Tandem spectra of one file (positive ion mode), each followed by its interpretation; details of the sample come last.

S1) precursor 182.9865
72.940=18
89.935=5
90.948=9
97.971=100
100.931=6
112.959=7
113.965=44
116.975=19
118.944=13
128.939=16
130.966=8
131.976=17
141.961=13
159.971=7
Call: Likely inorganic or metal-containing ion. Estimated probability 0.80. It comes off at 11 s.

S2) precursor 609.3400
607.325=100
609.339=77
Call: Tentative composition C34H50NaO8+. This scan alone may not settle the call. It comes off at 446 s.

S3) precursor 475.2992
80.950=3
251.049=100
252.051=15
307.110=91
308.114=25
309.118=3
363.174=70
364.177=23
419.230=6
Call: Fragment formulas: 363.174 C20H28O4P+, 307.110 C16H20O4P+. Likely formula C28H43O4P ([M+H]+, ion C28H44O4P+). It comes off at 480 s.

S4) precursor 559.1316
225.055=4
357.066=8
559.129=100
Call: Likely siloxane background ion. This scan alone may not settle the call. Estimated probability 0.93. It comes off at 507 s.

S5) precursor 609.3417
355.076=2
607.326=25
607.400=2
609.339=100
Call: Tentative composition C34H50NaO8+. This scan alone may not settle the call. It comes off at 596 s.

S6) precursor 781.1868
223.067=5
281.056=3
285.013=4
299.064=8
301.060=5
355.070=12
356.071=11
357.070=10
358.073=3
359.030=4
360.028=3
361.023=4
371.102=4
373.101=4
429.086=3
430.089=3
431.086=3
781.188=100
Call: Likely siloxane background ion. This scan alone may not settle the call. Estimated probability 0.92. It comes off at 602 s.

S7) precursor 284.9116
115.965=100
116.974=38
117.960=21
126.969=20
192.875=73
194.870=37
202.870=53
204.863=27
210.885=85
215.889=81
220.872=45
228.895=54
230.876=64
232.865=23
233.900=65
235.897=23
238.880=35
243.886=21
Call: Likely inorganic or metal-containing ion. Estimated probability 0.80. It comes off at 642 s.

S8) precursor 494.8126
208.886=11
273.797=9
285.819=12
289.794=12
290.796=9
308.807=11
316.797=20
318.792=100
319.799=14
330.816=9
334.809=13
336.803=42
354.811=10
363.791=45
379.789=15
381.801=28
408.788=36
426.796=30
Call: Likely inorganic or metal-containing ion. Estimated probability 0.80. It comes off at 652 s.

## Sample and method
Instrument: maXis
Sample: run type: blank; method: C18 RP-UHPLC, positive, Bruker maXis Impact
Title: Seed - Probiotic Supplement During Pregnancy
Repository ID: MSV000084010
